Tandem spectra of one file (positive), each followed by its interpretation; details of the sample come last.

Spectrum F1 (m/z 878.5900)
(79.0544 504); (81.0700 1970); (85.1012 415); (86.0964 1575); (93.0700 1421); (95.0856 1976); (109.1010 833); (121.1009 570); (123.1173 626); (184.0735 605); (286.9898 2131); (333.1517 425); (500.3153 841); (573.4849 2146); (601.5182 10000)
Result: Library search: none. No confident formula. Low-mass fragments fit 123.1173 C9H15+, 121.1009 C9H13+, 109.1010 C8H13+, 95.0856 C7H11+, 93.0700 C7H9+, 86.0964 C5H12N+, 81.0700 C6H9+, 79.0544 C6H7+. Observed at 314 s.

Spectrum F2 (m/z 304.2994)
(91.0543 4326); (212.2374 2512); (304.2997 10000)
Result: [M]+ of C21H38N: Benzododecinium, CCCCCCCCCCCC[N+](C)(C)Cc1ccccc1, or an isomer much like it. Class: Benzene and substituted derivatives. Observed at 315 s.
Ranked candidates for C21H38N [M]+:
- Benzododecinium, CCCCCCCCCCCC[N+](C)(C)Cc1ccccc1, p=0.97
- something else, p=0.03
Assigned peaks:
- 91.0543 C7H7+
- 212.2374 C14H30N+ (loss of C7H8)
- 304.2997 precursor

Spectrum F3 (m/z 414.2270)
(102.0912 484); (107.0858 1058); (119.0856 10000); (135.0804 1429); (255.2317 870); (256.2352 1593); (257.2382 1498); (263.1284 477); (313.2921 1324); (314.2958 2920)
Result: Tentative composition C24H32NO5+. Observed at 317 s.
Assigned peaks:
- 107.0858 C8H11+
- 119.0856 C9H11+
- 135.0804 C9H11O+
- 263.1284 C15H19O4+

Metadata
Species: Cucumis melo
Mass spectrometer: Q Exactive
Preparation in this study: Melon root extracts analysed by LC-MS/MS on a Q Exactive; root sections start, middle and end sampled 5 days after bacterization.
Time: 5 days
Material: root, end section
Project: bacterized roots
